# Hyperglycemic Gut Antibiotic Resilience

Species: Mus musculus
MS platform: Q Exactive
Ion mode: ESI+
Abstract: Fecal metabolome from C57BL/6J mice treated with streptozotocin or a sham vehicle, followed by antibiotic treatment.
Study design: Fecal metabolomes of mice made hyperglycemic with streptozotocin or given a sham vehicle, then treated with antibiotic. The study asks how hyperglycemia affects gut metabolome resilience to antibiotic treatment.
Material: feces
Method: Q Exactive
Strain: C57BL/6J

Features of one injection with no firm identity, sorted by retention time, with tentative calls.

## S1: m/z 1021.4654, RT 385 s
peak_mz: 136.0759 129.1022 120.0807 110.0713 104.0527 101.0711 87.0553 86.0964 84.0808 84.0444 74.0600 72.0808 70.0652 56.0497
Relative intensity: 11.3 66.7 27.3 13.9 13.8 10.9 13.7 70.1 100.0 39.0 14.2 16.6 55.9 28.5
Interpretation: Small ions: 110.0713 C5H8N3+, 101.0711 C4H9N2O+, 87.0553 C3H7N2O+, 86.0964 C5H12N+, 84.0808 C5H10N+, 84.0444 C4H6NO+, 74.0600 C3H8NO+, 72.0808 C4H10N+, 70.0652 C4H8N+, 56.0497 C3H6N+. Often a marker: 86.0964 (leucine or isoleucine immonium), 84.0808 (lysine or pipecolate immonium), 84.0444 (glutamate or glutamine fragment); isomers are possible.

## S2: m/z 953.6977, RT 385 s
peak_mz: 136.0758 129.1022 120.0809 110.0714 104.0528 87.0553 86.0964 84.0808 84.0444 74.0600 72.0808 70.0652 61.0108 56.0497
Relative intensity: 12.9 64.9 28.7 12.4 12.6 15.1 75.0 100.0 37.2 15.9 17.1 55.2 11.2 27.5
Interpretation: Small ions: 110.0714 C5H8N3+, 87.0553 C3H7N2O+, 86.0964 C5H12N+, 84.0808 C5H10N+, 84.0444 C4H6NO+, 74.0600 C3H8NO+, 72.0808 C4H10N+, 70.0652 C4H8N+, 56.0497 C3H6N+. Often a marker: 86.0964 (leucine or isoleucine immonium), 84.0808 (lysine or pipecolate immonium), 84.0444 (glutamate or glutamine fragment); isomers are possible.

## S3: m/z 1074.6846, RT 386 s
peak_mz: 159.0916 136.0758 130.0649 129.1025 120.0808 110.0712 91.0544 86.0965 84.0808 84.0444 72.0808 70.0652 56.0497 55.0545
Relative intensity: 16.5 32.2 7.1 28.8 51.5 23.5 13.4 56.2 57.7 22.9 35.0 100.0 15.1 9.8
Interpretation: Small ions: 159.0916 C10H11N2+, 130.0649 C9H8N+, 110.0712 C5H8N3+, 91.0544 C7H7+, 86.0965 C5H12N+, 84.0808 C5H10N+, 84.0444 C4H6NO+, 72.0808 C4H10N+, 70.0652 C4H8N+, 56.0497 C3H6N+, 55.0545 C4H7+. Often a marker: 159.0916 (tryptophan immonium), 110.0712 (histidine immonium), 86.0965 (leucine or isoleucine immonium); isomers are possible.
